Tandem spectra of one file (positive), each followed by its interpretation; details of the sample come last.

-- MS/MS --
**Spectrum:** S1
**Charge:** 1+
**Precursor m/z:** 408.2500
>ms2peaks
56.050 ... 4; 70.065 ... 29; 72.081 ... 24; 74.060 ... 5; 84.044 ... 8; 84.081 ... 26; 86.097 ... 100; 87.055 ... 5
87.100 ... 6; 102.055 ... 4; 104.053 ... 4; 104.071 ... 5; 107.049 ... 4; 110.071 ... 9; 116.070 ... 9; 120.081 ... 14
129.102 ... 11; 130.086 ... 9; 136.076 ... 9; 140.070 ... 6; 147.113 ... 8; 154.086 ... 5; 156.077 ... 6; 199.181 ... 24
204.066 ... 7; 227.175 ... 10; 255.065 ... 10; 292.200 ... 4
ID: [M+H]+ of C21H33N3O5; a weak lead is Leu-Ile-Tyr, CCC(C)C(NC(=O)C(N)CC(C)C)C(=O)NC(Cc1ccc(O)cc1)C(=O)O or something close to it. (p = 0.52). tR 132 s.
Ranked candidates for C21H33N3O5 [M+H]+: Leu-Ile-Tyr, CCC(C)C(NC(=O)C(N)CC(C)C)C(=O)NC(Cc1ccc(O)cc1)C(=O)O, p=0.05; Leu-Leu-Tyr, CC(C)CC(N)C(=O)NC(CC(C)C)C(=O)NC(Cc1ccc(O)cc1)C(=O)O, p=0.05; Ile-Ile-Tyr, CCC(C)C(N)C(=O)NC(C(=O)NC(Cc1ccc(O)cc1)C(=O)O)C(C)CC, p=0.03; Ile-Leu-Tyr, CCC(C)C(N)C(=O)NC(CC(C)C)C(=O)NC(Cc1ccc(O)cc1)C(=O)O, p=0.03; something else, p=0.84
Annotated peaks: m/z 56.050 C3H6N+; m/z 70.065 C4H8N+; m/z 72.081 C4H10N+; m/z 74.060 C3H8NO+; m/z 84.044 C4H6NO+; m/z 84.081 C5H10N+; m/z 86.097 C5H12N+; m/z 87.055 C3H7N2O+; m/z 102.055 C4H8NO2+; m/z 104.071 C4H10NO2+; m/z 107.049 C7H7O+; m/z 110.071 C5H8N3+; m/z 116.070 C5H10NO2+; m/z 120.081 C8H10N+; m/z 129.102 C6H13N2O+; m/z 130.086 C6H12NO2+; m/z 136.076 C8H10NO+; m/z 140.070 C7H10NO2+; m/z 147.113 C6H15N2O2+; m/z 154.086 C8H12NO2+; m/z 156.077 C6H10N3O2+; m/z 199.181 C11H23N2O+; m/z 204.066 C11H10NO3+; m/z 227.175 C12H23N2O2+

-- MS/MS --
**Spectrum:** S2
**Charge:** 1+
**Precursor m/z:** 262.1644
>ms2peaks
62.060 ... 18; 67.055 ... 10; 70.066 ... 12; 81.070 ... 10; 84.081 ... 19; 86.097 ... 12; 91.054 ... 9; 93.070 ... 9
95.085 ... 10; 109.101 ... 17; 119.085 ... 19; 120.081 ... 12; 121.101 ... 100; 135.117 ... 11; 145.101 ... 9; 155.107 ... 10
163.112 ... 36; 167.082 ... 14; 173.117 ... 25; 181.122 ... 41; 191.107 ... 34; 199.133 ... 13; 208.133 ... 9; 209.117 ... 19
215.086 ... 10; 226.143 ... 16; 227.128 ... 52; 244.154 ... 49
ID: Ion formula C12H24NO5+; adduct and structure open. This scan alone may not settle the call. (p = 0.96). tR 133 s.
Annotated peaks: m/z 62.060 C2H8NO+; m/z 67.055 C5H7+; m/z 70.066 C4H8N+; m/z 81.070 C6H9+; m/z 84.081 C5H10N+; m/z 86.097 C5H12N+; m/z 91.054 C7H7+; m/z 93.070 C7H9+; m/z 95.085 C7H11+; m/z 109.101 C8H13+; m/z 119.085 C9H11+; m/z 120.081 C8H10N+; m/z 135.117 C10H15+; m/z 145.101 C11H13+; m/z 155.107 C9H15O2+; m/z 163.112 C11H15O+ (loss of CH9NO4); m/z 173.117 C9H17O3+ (loss of C3H7NO2); m/z 181.122 C11H17O2+ (loss of CH7NO3); m/z 191.107 C12H15O2+ (loss of H9NO3); m/z 199.133 C11H19O3+ (loss of CH5NO2); m/z 208.133 C12H18NO2+ (loss of 3 H2O); m/z 209.117 C12H17O3+ (loss of 2 H2O + NH3); m/z 226.143 C12H20NO3+ (loss of 2 H2O); m/z 227.128 C12H19O4+ (loss of H2O + NH3); m/z 244.154 C12H22NO4+ (loss of H2O)

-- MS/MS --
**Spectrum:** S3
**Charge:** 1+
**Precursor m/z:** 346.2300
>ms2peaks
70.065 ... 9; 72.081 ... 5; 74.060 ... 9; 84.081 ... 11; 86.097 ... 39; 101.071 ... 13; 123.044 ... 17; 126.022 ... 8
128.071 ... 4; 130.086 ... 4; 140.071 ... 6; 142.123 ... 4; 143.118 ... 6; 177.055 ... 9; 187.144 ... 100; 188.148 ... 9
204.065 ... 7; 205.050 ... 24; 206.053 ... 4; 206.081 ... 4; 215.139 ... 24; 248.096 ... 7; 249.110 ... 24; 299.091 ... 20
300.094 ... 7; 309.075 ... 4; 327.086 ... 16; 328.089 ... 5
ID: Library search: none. No formula scored well. Fragments with one fitting formula: 101.071 C4H9N2O+, 86.097 C5H12N+, 84.081 C5H10N+, 74.060 C3H8NO+, 72.081 C4H10N+, 70.065 C4H8N+. Possible markers: 86.097 (leucine or isoleucine immonium). tR 134 s.

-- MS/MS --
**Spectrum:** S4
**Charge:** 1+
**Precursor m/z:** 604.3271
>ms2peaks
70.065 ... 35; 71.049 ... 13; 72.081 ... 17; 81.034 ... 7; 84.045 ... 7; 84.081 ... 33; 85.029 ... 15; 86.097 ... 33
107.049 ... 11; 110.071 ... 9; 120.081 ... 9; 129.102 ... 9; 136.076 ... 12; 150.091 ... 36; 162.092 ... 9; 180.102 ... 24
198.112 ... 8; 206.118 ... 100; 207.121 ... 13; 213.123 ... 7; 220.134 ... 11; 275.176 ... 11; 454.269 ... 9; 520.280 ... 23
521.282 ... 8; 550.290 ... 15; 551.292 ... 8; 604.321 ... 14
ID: Best ion formula, uncertain: C31H46N3O9+. (p = 0.59). tR 134 s.
Ranked candidates for C31H45N3O9 [M+H]+: O=C(CCc1ccc(O)cc1)NCCCN(CCCCNCC(=O)C(O)C(O)C(O)CO)C(=O)CCc1ccc(O)cc1 (in silico), p=0.14; something else, p=0.86
Annotated peaks: m/z 70.065 C4H8N+; m/z 71.049 C4H7O+; m/z 72.081 C4H10N+; m/z 81.034 C5H5O+; m/z 84.045 C4H6NO+; m/z 84.081 C5H10N+; m/z 85.029 C4H5O2+; m/z 86.097 C5H12N+; m/z 107.049 C7H7O+; m/z 110.071 C5H8N3+; m/z 120.081 C8H10N+; m/z 129.102 C6H13N2O+; m/z 136.076 C8H10NO+; m/z 150.091 C9H12NO+; m/z 162.092 C10H12NO+; m/z 180.102 C10H14NO2+; m/z 198.112 C10H16NO3+; m/z 206.118 C12H16NO2+; m/z 213.123 C10H17N2O3+; m/z 220.134 C13H18NO2+; m/z 275.176 C16H23N2O2+; m/z 454.269 C26H36N3O4+; m/z 520.280 C30H38N3O5+ (loss of CH8O4); m/z 550.290 C31H40N3O6+ (loss of 3 H2O); m/z 604.321 precursor

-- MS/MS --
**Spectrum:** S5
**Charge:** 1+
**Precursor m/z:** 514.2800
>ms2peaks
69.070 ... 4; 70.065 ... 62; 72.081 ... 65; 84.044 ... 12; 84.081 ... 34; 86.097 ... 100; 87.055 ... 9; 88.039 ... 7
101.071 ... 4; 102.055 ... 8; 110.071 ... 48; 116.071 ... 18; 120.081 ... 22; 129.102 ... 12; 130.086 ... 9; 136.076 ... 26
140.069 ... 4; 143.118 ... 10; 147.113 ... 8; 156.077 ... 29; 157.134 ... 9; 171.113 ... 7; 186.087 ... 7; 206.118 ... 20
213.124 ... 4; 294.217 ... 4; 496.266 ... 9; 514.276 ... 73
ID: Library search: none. Ranked ion formulas (unconfirmed): C30H36N5O3+, score 0.08. Fragments with one fitting formula: 147.113 C6H15N2O2+, 120.081 C8H10N+, 116.071 C5H10NO2+, 102.055 C4H8NO2+, 88.039 C3H6NO2+, 87.055 C3H7N2O+, 86.097 C5H12N+, 84.081 C5H10N+, 84.044 C4H6NO+, 72.081 C4H10N+, 70.065 C4H8N+. Possible markers: 120.081 (phenylalanine immonium), 86.097 (leucine or isoleucine immonium), 84.081 (lysine or pipecolate immonium). tR 134 s.

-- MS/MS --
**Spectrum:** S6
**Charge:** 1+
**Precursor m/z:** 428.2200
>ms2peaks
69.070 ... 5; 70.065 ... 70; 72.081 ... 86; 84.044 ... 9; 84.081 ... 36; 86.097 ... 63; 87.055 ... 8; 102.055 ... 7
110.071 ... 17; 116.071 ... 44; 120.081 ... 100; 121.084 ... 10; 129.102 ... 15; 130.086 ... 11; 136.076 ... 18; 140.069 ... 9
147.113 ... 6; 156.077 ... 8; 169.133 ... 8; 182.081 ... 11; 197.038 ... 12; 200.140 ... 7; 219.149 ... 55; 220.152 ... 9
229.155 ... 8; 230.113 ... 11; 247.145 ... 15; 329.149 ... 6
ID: [M+H]+ of C23H29N3O5; a weak lead is Val-Phe-Tyr, CC(C)C(N)C(=O)NC(Cc1ccccc1)C(=O)NC(Cc1ccc(O)cc1)C(=O)O or something close to it. Class: Polypeptides. (p = 0.62). tR 134 s.
Ranked candidates for C23H29N3O5 [M+H]+: Val-Phe-Tyr, CC(C)C(N)C(=O)NC(Cc1ccccc1)C(=O)NC(Cc1ccc(O)cc1)C(=O)O, p=0.62; Phe-Val-Tyr, CC(C)C(NC(=O)C(N)Cc1ccccc1)C(=O)NC(Cc1ccc(O)cc1)C(=O)O, p=0.09; something else, p=0.29
Annotated peaks: m/z 69.070 C5H9+; m/z 70.065 C4H8N+; m/z 72.081 C4H10N+; m/z 84.044 C4H6NO+; m/z 84.081 C5H10N+; m/z 86.097 C5H12N+; m/z 87.055 C3H7N2O+; m/z 102.055 C4H8NO2+; m/z 110.071 C5H8N3+; m/z 116.071 C5H10NO2+; m/z 120.081 C8H10N+; m/z 129.102 C6H13N2O+; m/z 130.086 C6H12NO2+; m/z 136.076 C8H10NO+; m/z 147.113 C6H15N2O2+; m/z 156.077 C6H10N3O2+; m/z 169.133 C9H17N2O+; m/z 182.081 C9H12NO3+; m/z 200.140 C9H18N3O2+; m/z 219.149 C13H19N2O+; m/z 229.155 C11H21N2O3+; m/z 230.113 C9H16N3O4+; m/z 247.145 C14H19N2O2+; m/z 329.149 C18H21N2O4+ (loss of C5H9NO)

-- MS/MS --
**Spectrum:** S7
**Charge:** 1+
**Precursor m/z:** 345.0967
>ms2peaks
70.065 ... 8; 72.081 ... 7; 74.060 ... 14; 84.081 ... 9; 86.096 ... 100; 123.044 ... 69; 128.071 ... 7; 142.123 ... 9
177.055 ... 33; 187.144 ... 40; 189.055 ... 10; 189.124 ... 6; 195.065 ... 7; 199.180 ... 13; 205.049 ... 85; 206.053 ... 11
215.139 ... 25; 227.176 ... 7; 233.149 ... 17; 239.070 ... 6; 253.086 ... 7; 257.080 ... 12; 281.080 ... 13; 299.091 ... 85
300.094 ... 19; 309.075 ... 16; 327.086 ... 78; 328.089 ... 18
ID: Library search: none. Ranked ion formulas (unconfirmed): C16H19ClN2NaO3+, score 0.11. Mass differences fit H2O to 327.086, 2 H2O to 309.075, CH2O2 to 299.091, CH2O2 + H2O to 281.080. Fragments with one fitting formula: 86.096 C5H12N+, 84.081 C5H10N+, 74.060 C3H8NO+, 72.081 C4H10N+, 70.065 C4H8N+. Possible markers: 86.096 (leucine or isoleucine immonium). tR 135 s.

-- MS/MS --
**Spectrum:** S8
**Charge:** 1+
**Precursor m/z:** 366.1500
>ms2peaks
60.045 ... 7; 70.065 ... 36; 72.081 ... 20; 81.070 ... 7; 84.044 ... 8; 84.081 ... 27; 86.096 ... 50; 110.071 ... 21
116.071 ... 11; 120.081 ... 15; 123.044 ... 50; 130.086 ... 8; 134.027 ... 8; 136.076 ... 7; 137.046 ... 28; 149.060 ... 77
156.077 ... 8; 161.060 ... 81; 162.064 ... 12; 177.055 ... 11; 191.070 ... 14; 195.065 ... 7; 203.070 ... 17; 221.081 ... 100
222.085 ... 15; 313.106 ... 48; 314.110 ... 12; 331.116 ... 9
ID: Likely calcium adduct ion: CaC13H30N2O5S+. (p = 0.51). tR 136 s.

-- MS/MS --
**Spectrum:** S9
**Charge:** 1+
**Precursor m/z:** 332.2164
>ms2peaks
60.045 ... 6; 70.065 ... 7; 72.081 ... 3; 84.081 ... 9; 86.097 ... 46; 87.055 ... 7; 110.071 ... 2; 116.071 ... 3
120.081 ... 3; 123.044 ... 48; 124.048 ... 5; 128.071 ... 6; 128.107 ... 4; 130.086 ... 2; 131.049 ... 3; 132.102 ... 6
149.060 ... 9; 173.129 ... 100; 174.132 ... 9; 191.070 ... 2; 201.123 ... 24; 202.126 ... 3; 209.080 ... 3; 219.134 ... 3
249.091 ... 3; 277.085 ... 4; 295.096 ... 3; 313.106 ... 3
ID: [M+H]+ of C15H29N3O5; a weak lead is Ser-Ile-Leu, CCC(C)C(NC(=O)C(N)CO)C(=O)NC(CC(C)C)C(=O)O or something close to it. (p = 0.51). tR 137 s.
Ranked candidates for C15H29N3O5 [M+H]+: Ser-Ile-Ile, CCC(C)C(NC(=O)C(NC(=O)C(N)CO)C(C)CC)C(=O)O, p=0.16; Ser-Ile-Leu, CCC(C)C(NC(=O)C(N)CO)C(=O)NC(CC(C)C)C(=O)O, p=0.10; Ser-Leu-Leu, CC(C)CC(NC(=O)C(CC(C)C)NC(=O)C(N)CO)C(=O)O, p=0.04; Ser-Leu-Ile, CCC(C)C(NC(=O)C(CC(C)C)NC(=O)C(N)CO)C(=O)O, p=0.04; something else, p=0.66
Annotated peaks: m/z 60.045 C2H6NO+; m/z 70.065 C4H8N+; m/z 84.081 C5H10N+; m/z 86.097 C5H12N+; m/z 87.055 C3H7N2O+; m/z 123.044 C7H7O2+; m/z 128.071 C6H10NO2+; m/z 132.102 C6H14NO2+; m/z 149.060 C9H9O2+; m/z 173.129 C8H17N2O2+; m/z 201.123 C9H17N2O3+

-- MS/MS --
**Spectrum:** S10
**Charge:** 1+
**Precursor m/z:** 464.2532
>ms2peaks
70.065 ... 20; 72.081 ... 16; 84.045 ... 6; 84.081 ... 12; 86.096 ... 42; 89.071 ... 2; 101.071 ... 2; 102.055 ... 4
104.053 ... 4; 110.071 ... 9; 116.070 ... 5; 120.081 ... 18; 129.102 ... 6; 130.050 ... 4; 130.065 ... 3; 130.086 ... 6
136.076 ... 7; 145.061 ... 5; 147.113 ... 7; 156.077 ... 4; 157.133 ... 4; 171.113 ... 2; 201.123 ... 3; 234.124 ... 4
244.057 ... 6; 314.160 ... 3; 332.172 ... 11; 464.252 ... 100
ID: Best ion formula, uncertain: C22H34N5O6+. This scan alone may not settle the call. (p = 0.59). tR 138 s.
Annotated peaks: m/z 70.065 C4H8N+; m/z 72.081 C4H10N+; m/z 84.045 C4H6NO+; m/z 84.081 C5H10N+; m/z 86.096 C5H12N+; m/z 89.071 C3H9N2O+; m/z 101.071 C4H9N2O+; m/z 102.055 C4H8NO2+; m/z 110.071 C5H8N3+; m/z 116.070 C5H10NO2+; m/z 120.081 C8H10N+; m/z 129.102 C6H13N2O+; m/z 130.050 C5H8NO3+; m/z 130.065 C9H8N+; m/z 130.086 C6H12NO2+; m/z 136.076 C8H10NO+; m/z 145.061 C5H9N2O3+; m/z 147.113 C6H15N2O2+; m/z 156.077 C6H10N3O2+; m/z 157.133 C8H17N2O+; m/z 171.113 C8H15N2O2+; m/z 201.123 C9H17N2O3+; m/z 234.124 C12H16N3O2+; m/z 244.057 C8H10N3O6+; m/z 332.172 C16H22N5O3+; m/z 464.252 precursor

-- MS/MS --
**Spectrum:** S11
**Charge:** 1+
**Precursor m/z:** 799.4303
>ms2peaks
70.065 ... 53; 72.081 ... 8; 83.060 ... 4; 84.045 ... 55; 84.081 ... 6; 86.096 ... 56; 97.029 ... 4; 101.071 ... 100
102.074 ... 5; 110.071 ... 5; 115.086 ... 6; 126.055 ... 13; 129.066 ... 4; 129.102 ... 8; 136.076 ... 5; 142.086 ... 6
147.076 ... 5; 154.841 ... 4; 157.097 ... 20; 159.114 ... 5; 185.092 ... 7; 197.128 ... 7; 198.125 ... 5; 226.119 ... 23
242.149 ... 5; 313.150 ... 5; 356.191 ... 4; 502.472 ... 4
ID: Ion C34H59N10O12+, likely [M+H]+ of C34H58N10O12; structure open. (p = 0.90). tR 138 s.
Annotated peaks: m/z 70.065 C4H8N+; m/z 72.081 C4H10N+; m/z 84.045 C4H6NO+; m/z 84.081 C5H10N+; m/z 86.096 C5H12N+; m/z 101.071 C4H9N2O+; m/z 110.071 C5H8N3+; m/z 115.086 C5H11N2O+; m/z 126.055 C6H8NO2+; m/z 129.102 C6H13N2O+; m/z 136.076 C8H10NO+; m/z 142.086 C7H12NO2+; m/z 147.076 C5H11N2O3+; m/z 157.097 C7H13N2O2+; m/z 185.092 C8H13N2O3+; m/z 197.128 C10H17N2O2+; m/z 226.119 C10H16N3O3+; m/z 242.149 C11H20N3O3+

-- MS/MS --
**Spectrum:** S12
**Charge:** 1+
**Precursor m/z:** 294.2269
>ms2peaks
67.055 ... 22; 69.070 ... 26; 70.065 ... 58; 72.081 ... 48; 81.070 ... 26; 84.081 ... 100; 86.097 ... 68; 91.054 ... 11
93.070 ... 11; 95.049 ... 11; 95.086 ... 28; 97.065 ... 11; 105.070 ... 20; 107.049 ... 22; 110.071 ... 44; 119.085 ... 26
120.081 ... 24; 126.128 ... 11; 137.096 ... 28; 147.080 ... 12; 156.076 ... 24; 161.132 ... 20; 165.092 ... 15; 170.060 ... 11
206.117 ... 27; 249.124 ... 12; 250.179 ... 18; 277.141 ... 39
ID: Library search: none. Ranked ion formulas (unconfirmed): C14H32NO5+, score 0.20. Fragments with one fitting formula: 126.128 C8H16N+, 120.081 C8H10N+, 105.070 C8H9+, 95.086 C7H11+, 93.070 C7H9+, 91.054 C7H7+, 86.097 C5H12N+, 84.081 C5H10N+, 81.070 C6H9+, 72.081 C4H10N+, 70.065 C4H8N+, 69.070 C5H9+, 67.055 C5H7+. Possible markers: 120.081 (phenylalanine immonium), 86.097 (leucine or isoleucine immonium), 84.081 (lysine or pipecolate immonium). tR 140 s.

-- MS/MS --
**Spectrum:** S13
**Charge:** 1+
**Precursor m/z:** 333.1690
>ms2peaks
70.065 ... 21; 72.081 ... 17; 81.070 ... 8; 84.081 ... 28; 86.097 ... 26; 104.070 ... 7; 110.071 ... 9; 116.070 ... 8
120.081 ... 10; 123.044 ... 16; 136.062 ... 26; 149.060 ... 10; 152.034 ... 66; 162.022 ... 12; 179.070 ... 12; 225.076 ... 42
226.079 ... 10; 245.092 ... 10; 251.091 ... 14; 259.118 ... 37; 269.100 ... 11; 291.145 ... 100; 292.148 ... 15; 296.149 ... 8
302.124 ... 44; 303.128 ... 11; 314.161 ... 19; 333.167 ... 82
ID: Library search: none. No formula scored well. Fragments with one fitting formula: 120.081 C8H10N+, 116.070 C5H10NO2+, 104.070 C4H10NO2+, 86.097 C5H12N+, 84.081 C5H10N+, 81.070 C6H9+, 72.081 C4H10N+, 70.065 C4H8N+. Possible markers: 86.097 (leucine or isoleucine immonium), 84.081 (lysine or pipecolate immonium), 70.065 (proline immonium). tR 141 s.

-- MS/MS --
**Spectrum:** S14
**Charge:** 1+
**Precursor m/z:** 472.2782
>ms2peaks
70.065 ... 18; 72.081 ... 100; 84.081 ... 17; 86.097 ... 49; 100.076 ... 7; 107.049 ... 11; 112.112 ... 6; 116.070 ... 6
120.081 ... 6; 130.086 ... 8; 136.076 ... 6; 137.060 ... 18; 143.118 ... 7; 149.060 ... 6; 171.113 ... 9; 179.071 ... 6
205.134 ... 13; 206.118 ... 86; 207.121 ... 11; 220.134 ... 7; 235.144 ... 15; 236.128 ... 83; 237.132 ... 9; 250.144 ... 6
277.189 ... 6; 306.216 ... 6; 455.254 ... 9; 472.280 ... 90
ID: Ion C26H38N3O5+, likely [M+H]+ of C26H37N3O5; structure open. Class: Phenols. This scan alone may not settle the call. (p = 0.86). tR 141 s.
Ranked candidates for C26H37N3O5 [M+H]+: COc1cc(CCC(=O)NCCCN(CCCCN)C(=O)CCc2ccc(O)cc2)ccc1O (in silico), p=0.10; COc1cc(CCC(=O)N(CCCCN)CCCNC(=O)CCc2ccc(O)cc2)ccc1O (in silico), p=0.04; something else, p=0.86
Annotated peaks: m/z 70.065 C4H8N+; m/z 72.081 C4H10N+; m/z 84.081 C5H10N+; m/z 86.097 C5H12N+; m/z 100.076 C5H10NO+; m/z 107.049 C7H7O+; m/z 112.112 C7H14N+; m/z 116.070 C5H10NO2+; m/z 120.081 C8H10N+; m/z 130.086 C6H12NO2+; m/z 136.076 C8H10NO+; m/z 137.060 C8H9O2+; m/z 143.118 C7H15N2O+; m/z 149.060 C9H9O2+; m/z 171.113 C8H15N2O2+; m/z 179.071 C10H11O3+; m/z 205.134 C12H17N2O+; m/z 206.118 C12H16NO2+; m/z 220.134 C13H18NO2+; m/z 235.144 C13H19N2O2+; m/z 236.128 C13H18NO3+; m/z 250.144 C14H20NO3+; m/z 277.189 C16H25N2O2+; m/z 306.216 C17H28N3O2+; m/z 455.254 C26H35N2O5+ (loss of NH3); m/z 472.280 precursor

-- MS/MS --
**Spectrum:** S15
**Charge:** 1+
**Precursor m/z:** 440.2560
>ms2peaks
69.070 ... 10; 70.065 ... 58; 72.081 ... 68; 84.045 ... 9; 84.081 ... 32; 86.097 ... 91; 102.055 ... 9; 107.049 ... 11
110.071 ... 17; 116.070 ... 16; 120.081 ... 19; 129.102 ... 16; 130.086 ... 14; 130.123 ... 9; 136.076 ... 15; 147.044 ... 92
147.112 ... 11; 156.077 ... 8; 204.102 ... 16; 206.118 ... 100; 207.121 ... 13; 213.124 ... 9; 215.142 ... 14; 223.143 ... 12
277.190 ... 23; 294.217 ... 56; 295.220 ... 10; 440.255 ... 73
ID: Ion C25H34N3O4+, likely [M+H]+ of C25H33N3O4; structure open. This scan alone may not settle the call. (p = 0.78). tR 142 s.
Annotated peaks: m/z 69.070 C5H9+; m/z 70.065 C4H8N+; m/z 72.081 C4H10N+; m/z 84.045 C4H6NO+; m/z 84.081 C5H10N+; m/z 86.097 C5H12N+; m/z 102.055 C4H8NO2+; m/z 107.049 C7H7O+; m/z 110.071 C5H8N3+; m/z 116.070 C5H10NO2+; m/z 120.081 C8H10N+; m/z 129.102 C6H13N2O+; m/z 130.086 C6H12NO2+; m/z 130.123 C7H16NO+; m/z 136.076 C8H10NO+; m/z 147.044 C9H7O2+; m/z 147.112 C6H15N2O2+; m/z 156.077 C6H10N3O2+; m/z 204.102 C12H14NO2+; m/z 206.118 C12H16NO2+; m/z 213.124 C10H17N2O3+; m/z 223.143 C12H19N2O2+; m/z 277.190 C16H25N2O2+; m/z 294.217 C16H28N3O2+; m/z 440.255 precursor

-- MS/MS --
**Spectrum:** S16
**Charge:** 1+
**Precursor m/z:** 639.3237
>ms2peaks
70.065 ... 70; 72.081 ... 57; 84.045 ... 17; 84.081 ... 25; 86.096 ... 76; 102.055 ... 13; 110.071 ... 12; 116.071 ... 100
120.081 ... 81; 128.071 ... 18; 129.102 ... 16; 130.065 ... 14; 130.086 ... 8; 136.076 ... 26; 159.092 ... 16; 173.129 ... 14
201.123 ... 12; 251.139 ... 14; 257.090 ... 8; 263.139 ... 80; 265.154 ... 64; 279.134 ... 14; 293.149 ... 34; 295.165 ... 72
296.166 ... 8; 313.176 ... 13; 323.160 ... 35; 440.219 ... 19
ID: Ion C30H47N4O11+, likely [M+H]+ of C30H46N4O11; structure open. (p = 0.90). tR 143 s.
Ranked candidates for C30H46N4O11 [M+H]+: CC(C)CC(NC(=O)C(NCC(=O)C(O)C(O)C(O)CO)C(C)O)C(=O)NC(Cc1ccccc1)C(=O)N1CCCC1C(=O)O (in silico), p=0.11; CCC(C)C(NC(=O)C(NCC(=O)C(O)C(O)C(O)CO)C(C)O)C(=O)NC(Cc1ccccc1)C(=O)N1CCCC1C(=O)O (in silico), p=0.10; something else, p=0.79
Annotated peaks: m/z 70.065 C4H8N+; m/z 72.081 C4H10N+; m/z 84.045 C4H6NO+; m/z 84.081 C5H10N+; m/z 86.096 C5H12N+; m/z 102.055 C4H8NO2+; m/z 110.071 C5H8N3+; m/z 116.071 C5H10NO2+; m/z 120.081 C8H10N+; m/z 128.071 C6H10NO2+; m/z 129.102 C6H13N2O+; m/z 130.065 C9H8N+; m/z 130.086 C6H12NO2+; m/z 136.076 C8H10NO+; m/z 159.092 C10H11N2+; m/z 173.129 C8H17N2O2+; m/z 201.123 C9H17N2O3+; m/z 251.139 C13H19N2O3+; m/z 263.139 C14H19N2O3+; m/z 265.154 C14H21N2O3+; m/z 279.134 C14H19N2O4+; m/z 293.149 C15H21N2O4+; m/z 295.165 C15H23N2O4+; m/z 313.176 C15H25N2O5+; m/z 323.160 C16H23N2O5+; m/z 440.219 C26H32O6+•

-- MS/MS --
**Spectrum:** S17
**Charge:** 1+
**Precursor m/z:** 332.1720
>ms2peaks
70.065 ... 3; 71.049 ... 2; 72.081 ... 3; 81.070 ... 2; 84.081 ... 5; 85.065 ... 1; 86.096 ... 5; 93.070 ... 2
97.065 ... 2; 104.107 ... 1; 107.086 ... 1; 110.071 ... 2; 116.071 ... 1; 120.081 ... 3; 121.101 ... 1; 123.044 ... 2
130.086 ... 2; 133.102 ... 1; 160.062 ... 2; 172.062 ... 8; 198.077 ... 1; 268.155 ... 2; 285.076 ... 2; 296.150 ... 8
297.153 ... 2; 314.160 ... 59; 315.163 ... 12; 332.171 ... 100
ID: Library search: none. No formula scored well. Mass differences fit H2O to 314.160, 2 H2O to 296.150. Fragments with one fitting formula: 86.096 C5H12N+, 84.081 C5H10N+, 72.081 C4H10N+, 70.065 C4H8N+. tR 143 s.

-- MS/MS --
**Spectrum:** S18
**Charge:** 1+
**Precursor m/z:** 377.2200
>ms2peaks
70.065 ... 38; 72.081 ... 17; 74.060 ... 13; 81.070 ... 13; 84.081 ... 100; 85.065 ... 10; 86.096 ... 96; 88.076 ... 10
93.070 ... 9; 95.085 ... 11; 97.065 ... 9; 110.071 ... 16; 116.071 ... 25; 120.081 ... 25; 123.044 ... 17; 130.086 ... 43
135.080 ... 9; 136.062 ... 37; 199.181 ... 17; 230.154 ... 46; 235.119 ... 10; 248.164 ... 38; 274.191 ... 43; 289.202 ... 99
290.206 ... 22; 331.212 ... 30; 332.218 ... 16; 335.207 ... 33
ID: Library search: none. Ranked ion formulas (unconfirmed): C19H29N4O4+, score 0.14. Fragments with one fitting formula: 120.081 C8H10N+, 116.071 C5H10NO2+, 110.071 C5H8N3+, 95.085 C7H11+, 93.070 C7H9+, 88.076 C4H10NO+, 86.096 C5H12N+, 84.081 C5H10N+, 81.070 C6H9+, 74.060 C3H8NO+, 72.081 C4H10N+, 70.065 C4H8N+. Possible markers: 120.081 (phenylalanine immonium), 110.071 (histidine immonium), 86.096 (leucine or isoleucine immonium). tR 144 s.

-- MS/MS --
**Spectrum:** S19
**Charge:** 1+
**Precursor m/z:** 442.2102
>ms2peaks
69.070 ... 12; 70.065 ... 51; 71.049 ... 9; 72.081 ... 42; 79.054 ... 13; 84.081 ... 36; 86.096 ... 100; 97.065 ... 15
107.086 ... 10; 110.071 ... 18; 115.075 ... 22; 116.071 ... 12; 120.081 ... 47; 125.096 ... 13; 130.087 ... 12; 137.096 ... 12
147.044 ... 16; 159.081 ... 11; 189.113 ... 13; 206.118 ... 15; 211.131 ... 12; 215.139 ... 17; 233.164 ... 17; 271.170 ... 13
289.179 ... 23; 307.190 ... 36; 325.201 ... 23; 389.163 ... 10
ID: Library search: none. No formula scored well. Fragments with one fitting formula: 130.087 C6H12NO2+, 120.081 C8H10N+, 116.071 C5H10NO2+, 107.086 C8H11+, 86.096 C5H12N+, 84.081 C5H10N+, 79.054 C6H7+, 72.081 C4H10N+, 71.049 C4H7O+, 70.065 C4H8N+, 69.070 C5H9+. Possible markers: 120.081 (phenylalanine immonium), 86.096 (leucine or isoleucine immonium), 84.081 (lysine or pipecolate immonium). tR 146 s.

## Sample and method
Organism: Mus musculus
Acquired on: Q Exactive
Preparation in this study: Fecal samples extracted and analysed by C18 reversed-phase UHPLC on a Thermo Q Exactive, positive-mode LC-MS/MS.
Medium: regular chow diet
Treatment: control (no sleep disruption)
Time: before sleep disruption
Method: C18 RP UHPLC, Q Exactive, positive mode
Strain: C57BL/6N
Material: feces
Latitude and longitude as deposited: 42.06 N, 87.67 W
Title: ONR MouseStudy
Keywords: Sleep Disruption
